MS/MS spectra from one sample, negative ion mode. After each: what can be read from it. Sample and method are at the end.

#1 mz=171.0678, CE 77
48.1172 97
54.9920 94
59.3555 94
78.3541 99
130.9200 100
Composition C9H7N4-; not identified further. This scan alone may not settle the call. Much of the strong signal is not assigned to this ion. The spectrum may be mixed. Eluted at 1140 s.

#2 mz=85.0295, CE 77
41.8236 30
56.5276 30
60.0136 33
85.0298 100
Composition C4H5O2-; not identified further. This scan alone may not settle the call. Eluted at 1140 s.

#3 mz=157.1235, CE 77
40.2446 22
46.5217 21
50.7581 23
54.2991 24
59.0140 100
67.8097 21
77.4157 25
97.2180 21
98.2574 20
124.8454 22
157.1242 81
Composition C9H17O2-; not identified further. This scan alone may not settle the call. Much of the strong signal is not assigned to this ion. The spectrum may be mixed. Eluted at 1140 s.

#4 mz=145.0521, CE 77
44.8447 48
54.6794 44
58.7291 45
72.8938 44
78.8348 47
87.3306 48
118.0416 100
Mass differences fit HCN to 118.0416. Composition C7H5N4-; not identified further. Much of the strong signal is not assigned to this ion. Eluted at 1140 s.

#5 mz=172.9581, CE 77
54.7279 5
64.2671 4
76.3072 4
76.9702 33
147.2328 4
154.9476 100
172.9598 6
Reads as inorganic or metal-containing ion. This scan alone may not settle the call. Estimated probability 0.78. Eluted at 1141 s.

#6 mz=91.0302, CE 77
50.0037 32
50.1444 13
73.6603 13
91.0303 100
Ion C5H3N2-, likely [M-H]- of C5H4N2; structure open. This scan alone may not settle the call. Estimated probability 0.91. Eluted at 1141 s.
Candidates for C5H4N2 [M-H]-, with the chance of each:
- Pyrrole-2-carbonitrile, N#Cc1ccc[nH]1: 0.34
- 1H-pyrrole-3-carbonitrile, N#Cc1cc[nH]c1: 0.07
- pent-2-enedinitrile, N#CC=CCC#N: 0.03
- something else: 0.56

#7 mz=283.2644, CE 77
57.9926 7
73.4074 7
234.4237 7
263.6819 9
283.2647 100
Composition C18H35O2-; not identified further. This scan alone may not settle the call. Eluted at 1141 s.

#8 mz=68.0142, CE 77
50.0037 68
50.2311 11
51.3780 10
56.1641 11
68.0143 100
Mass differences fit H2O to 50.0037. Ion C3H2NO-, likely [M-H]- of C3H3NO; structure open. This scan alone may not settle the call. Estimated probability 0.85. Eluted at 1141 s.

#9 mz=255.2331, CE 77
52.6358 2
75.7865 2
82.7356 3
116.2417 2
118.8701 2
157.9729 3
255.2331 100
Best ion formula, uncertain: C16H31O2-. This scan alone may not settle the call. Eluted at 1142 s.

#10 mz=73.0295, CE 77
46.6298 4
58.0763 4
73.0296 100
Composition C3H5O2-; not identified further. This scan alone may not settle the call. Eluted at 1142 s.

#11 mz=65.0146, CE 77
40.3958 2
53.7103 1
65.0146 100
Composition C3HN2-; not identified further. This scan alone may not settle the call. Eluted at 1142 s.

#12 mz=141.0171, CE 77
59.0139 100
Best ion formula, uncertain: C4H6NaO4-. This ion alone may not settle the call. Estimated probability 0.88. Eluted at 1142 s.

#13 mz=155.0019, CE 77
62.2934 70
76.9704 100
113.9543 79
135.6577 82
Composition C3H7O5S-; not identified further. This scan alone may not settle the call. Eluted at 1142 s.

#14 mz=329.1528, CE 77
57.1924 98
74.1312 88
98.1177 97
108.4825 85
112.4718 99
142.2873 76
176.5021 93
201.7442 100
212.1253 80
Best ion formula, uncertain: C17H26ClO4-. This scan alone may not settle the call. Much of the strong signal is not assigned to this ion. Eluted at 1143 s.

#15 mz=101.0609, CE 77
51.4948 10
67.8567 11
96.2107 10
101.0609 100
Composition C5H9O2-; not identified further. This scan alone may not settle the call. Eluted at 1143 s.

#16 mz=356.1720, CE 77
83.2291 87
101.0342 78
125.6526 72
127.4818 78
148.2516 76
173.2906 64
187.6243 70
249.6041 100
Best ion formula, uncertain: C17H26NO7-. This scan alone may not settle the call. Much of the strong signal is not assigned to this ion. Eluted at 1143 s.

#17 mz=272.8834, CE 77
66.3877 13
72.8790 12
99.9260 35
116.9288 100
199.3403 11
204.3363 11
Reads as inorganic or metal-containing ion. This scan alone may not settle the call. Estimated probability 0.78. Eluted at 1143 s.

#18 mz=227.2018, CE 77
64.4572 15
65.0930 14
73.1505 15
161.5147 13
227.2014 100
Composition C14H27O2-; not identified further. This scan alone may not settle the call. Eluted at 1143 s.

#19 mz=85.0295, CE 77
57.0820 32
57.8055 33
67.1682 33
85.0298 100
Best ion formula, uncertain: C4H5O2-. This scan alone may not settle the call. Eluted at 1143 s.

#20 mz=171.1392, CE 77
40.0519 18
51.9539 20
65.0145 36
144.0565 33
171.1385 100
Composition C10H19O2-; not identified further. The spectrum may be mixed. Eluted at 1143 s.

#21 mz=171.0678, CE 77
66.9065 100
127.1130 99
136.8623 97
Composition C9H7N4-; not identified further. This scan alone may not settle the call. Eluted at 1144 s.

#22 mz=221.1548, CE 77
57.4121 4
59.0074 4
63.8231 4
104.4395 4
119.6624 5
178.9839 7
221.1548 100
Best ion formula, uncertain: C14H21O2-. This scan alone may not settle the call. Eluted at 1144 s.

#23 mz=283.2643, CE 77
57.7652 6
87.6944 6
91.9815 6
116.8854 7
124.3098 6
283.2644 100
Composition C18H35O2-; not identified further. This scan alone may not settle the call. Eluted at 1145 s.

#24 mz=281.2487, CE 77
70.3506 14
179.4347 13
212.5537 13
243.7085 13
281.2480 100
Composition C18H33O2-; not identified further. This scan alone may not settle the call. Eluted at 1145 s.

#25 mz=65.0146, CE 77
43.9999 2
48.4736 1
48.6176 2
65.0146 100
Composition C3HN2-; not identified further. This scan alone may not settle the call. Eluted at 1146 s.

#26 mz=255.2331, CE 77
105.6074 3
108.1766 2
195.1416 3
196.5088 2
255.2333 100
Composition C16H31O2-; not identified further. This scan alone may not settle the call. Eluted at 1146 s.

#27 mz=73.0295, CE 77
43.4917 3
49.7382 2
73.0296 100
Best ion formula, uncertain: C3H5O2-. This scan alone may not settle the call. Eluted at 1146 s.

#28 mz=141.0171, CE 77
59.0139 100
Best ion formula, uncertain: C4H6NaO4-. This ion alone may not settle the call. Estimated probability 0.82. Eluted at 1146 s.

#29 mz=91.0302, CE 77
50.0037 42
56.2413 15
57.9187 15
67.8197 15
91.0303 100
Composition C5H3N2-; not identified further. This scan alone may not settle the call. Eluted at 1146 s.

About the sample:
Sample origin: Escherichia coli
Mass spectrometer: Thermo Orbitrap Exploris 240
Treatment: untreated growth control
Time: 2 h
Material: bacterial cell pellet
Strain: clinical isolate
Run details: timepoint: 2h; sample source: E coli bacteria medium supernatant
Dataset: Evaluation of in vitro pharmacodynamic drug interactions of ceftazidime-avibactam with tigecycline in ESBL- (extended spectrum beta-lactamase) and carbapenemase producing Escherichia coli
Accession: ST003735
